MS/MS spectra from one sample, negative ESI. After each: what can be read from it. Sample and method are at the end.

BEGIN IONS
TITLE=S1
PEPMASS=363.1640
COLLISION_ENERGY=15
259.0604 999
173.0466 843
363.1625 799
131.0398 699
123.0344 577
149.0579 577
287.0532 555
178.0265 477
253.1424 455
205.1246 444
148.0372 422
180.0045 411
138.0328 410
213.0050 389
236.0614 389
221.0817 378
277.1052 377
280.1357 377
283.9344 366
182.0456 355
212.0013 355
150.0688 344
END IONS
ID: Unknown. Observed at 2.6 min.

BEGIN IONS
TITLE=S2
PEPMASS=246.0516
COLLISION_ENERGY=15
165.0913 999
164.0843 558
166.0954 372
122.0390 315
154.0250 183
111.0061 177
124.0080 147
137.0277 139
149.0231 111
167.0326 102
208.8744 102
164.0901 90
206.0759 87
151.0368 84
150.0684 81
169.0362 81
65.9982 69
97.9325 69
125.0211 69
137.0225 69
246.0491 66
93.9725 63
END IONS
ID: Tentative composition C10H13O5S-. The selected precursor is its M+1 isotope peak. Estimated probability 0.57. Observed at 2.9 min.

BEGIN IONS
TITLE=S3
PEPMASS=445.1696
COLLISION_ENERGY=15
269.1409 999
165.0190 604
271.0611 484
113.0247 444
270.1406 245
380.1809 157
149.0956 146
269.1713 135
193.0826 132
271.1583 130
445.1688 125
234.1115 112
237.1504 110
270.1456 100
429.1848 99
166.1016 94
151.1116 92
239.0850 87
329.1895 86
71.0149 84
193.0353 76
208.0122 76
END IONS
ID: Unknown. Observed at 3.3 min.

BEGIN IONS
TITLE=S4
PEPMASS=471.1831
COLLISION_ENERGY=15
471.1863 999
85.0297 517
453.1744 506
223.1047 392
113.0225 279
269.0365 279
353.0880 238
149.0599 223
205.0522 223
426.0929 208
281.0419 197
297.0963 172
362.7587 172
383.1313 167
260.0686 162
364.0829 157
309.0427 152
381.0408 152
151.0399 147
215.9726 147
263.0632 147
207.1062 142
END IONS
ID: Precursor loses H2O to 453.1744. Observed at 3.6 min.

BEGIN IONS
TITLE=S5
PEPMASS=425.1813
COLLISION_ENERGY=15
219.0639 999
113.0241 407 C5H5O3-
85.0297 400 C4H5O2-
425.1841 397 C21H29O9- (precursor)
147.0419 359
367.1763 305 C19H27O7-
183.1022 251 C10H15O3-
75.0095 187 C2H3O3-
251.1651 145 C15H23O3-
173.0995 123
185.0832 120 C9H13O4-
141.0909 114 C8H13O2-
99.0095 110 C4H3O3-
122.0250 106
155.0288 98
175.0208 96
208.0681 93
231.1402 93 C15H19O2-
312.9779 93
140.0095 91
163.0732 87
175.1168 87
END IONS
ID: Tentative composition C21H29O9-. Estimated probability 0.57. Observed at 3.7 min.

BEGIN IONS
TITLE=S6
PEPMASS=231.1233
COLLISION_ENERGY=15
171.1024 999 C9H15O3-
115.0550 916 C9H7-
169.1247 733 C10H17O2-
223.2793 583
107.0504 483 C7H7O-
95.0512 300 C6H7O-
146.0366 283
136.9422 266
END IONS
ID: Tentative composition C11H19O5-. Estimated probability 0.65. Observed at 3.9 min.

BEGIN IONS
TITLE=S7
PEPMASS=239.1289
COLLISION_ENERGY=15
137.0977 999 C9H13O-
225.1154 236 C12H17O4-
97.1009 175
142.0662 168
179.1060 168
140.9856 153
79.0538 145
97.0663 137 C6H9O-
181.0838 130
183.0994 130
121.1044 114
149.9067 107
END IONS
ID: Tentative composition C13H19O4-. Estimated probability 0.69. Observed at 4.0 min.

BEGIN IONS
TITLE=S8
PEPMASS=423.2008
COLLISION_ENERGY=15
183.1037 999 C10H15O3-
347.1845 661 C20H27O5-
175.0723 557
386.8775 424
161.0981 385 C11H13O-
175.0787 339
260.0659 328
137.0969 295 C9H13O-
279.1635 289
377.0709 276
125.0610 257 C7H9O2-
253.0383 225
348.1915 225
135.0501 212
145.0654 205 C10H9O-
159.0828 199 C11H11O-
162.1010 199
183.1391 199 C11H19O2-
296.0918 199
165.0932 186 C10H13O2-
176.0841 186
72.9945 184 C2HO3-
END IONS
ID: Tentatively 6-beta-Hydroxycortisol, CC12CCC(=O)C=C1C(O)CC1C2C(O)CC2(C)C1CCC2(O)C(=O)CO (C21H30O6, [M+HCOO]-). Estimated probability 0.62. Observed at 4.2 min.
Possible structures for C21H30O6 [M+HCOO]- (probability): 6-beta-Hydroxycortisol, CC12CCC(=O)C=C1C(O)CC1C2C(O)CC2(C)C1CCC2(O)C(=O)CO, p=0.62 | CC12CC(O)C(=O)C=C1CCC1C2C(O)CC2(C)C1CCC2(O)C(=O)CO, p=0.05 | other, p=0.33

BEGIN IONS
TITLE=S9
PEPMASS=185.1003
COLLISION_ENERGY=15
125.0977 999 C8H13O-
123.0818 415 C8H11O-
107.0488 201
97.0661 151 C6H9O-
95.0509 138 C6H7O-
124.0829 71
80.0268 68
169.0851 66
140.9840 33
END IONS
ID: Tentative composition C10H17OS-. Estimated probability 0.68. Observed at 4.4 min.

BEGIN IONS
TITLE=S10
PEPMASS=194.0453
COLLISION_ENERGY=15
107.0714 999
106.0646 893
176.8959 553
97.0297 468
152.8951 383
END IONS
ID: Tentative composition C9H8NO4-. Some main peaks are unassigned, so the spectrum may be mixed. Observed at 4.9 min.

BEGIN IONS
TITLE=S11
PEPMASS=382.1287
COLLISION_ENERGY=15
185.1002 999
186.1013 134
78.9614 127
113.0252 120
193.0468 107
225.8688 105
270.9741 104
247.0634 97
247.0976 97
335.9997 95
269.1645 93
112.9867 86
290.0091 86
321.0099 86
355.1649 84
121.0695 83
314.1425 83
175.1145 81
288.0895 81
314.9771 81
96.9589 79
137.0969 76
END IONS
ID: Unknown. Observed at 5.2 min.

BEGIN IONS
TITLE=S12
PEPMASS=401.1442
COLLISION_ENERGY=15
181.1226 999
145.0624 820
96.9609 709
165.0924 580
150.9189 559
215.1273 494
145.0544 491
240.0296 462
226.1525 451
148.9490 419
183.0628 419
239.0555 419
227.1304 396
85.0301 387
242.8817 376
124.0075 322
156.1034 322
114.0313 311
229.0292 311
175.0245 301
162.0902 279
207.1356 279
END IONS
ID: No confident match or formula. Observed at 6.0 min.

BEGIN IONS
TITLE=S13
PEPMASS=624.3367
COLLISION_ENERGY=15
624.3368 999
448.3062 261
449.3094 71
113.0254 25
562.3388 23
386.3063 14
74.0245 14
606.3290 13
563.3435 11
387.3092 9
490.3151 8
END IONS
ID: Precursor loses C6H8O6 to 448.3062. Formula candidates: C32H50NO11- (score 0.64, explains 100%). The first would be C32H51NO11 as [M-H]-. Assuming C32H50NO11-: fragments: 606.3290 C32H48NO10-, 562.3388 C31H48NO8-, 448.3062 C26H42NO5-, 386.3063 C25H40NO2-, 113.0254 C5H5O3-, 74.0245 C2H4NO2-. Observed at 6.7 min.

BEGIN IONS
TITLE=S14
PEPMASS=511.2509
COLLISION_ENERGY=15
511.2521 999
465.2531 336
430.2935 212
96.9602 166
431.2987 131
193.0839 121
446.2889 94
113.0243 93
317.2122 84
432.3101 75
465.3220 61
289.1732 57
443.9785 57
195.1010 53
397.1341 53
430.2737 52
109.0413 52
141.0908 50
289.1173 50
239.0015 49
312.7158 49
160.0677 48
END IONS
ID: The ion is C24H40NaO10-. This ion alone may not settle the call. Observed at 7.5 min.

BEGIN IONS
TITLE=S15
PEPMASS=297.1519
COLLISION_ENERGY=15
183.0117 999 C8H7O3S-
297.1518 714 C16H25O3S- (precursor)
184.0183 137
185.0105 111
285.0361 82
184.0257 74
140.9399 51
213.1010 41
79.9554 37
244.0036 31
259.2047 31
END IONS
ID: C16H25O3S-; most likely C16H26O3S as [M-H]-. No structure assigned. This scan alone may not settle the call. Estimated probability 0.92. Observed at 12.0 min.
Possible structures for C16H26O3S [M-H]- (probability): 4-decan-5-ylbenzenesulfonic acid, CCCCCC(CCCC)c1ccc(S(=O)(=O)O)cc1, p=0.12 | 4-decan-3-ylbenzenesulfonic acid, CCCCCCCC(CC)c1ccc(S(=O)(=O)O)cc1, p=0.04 | C10-LAS, CCCCCCC(CCC)c1ccc(S(=O)(=O)O)cc1, p=0.03 | other, p=0.81

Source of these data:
Instrument: Waters SYNAPT G2-S
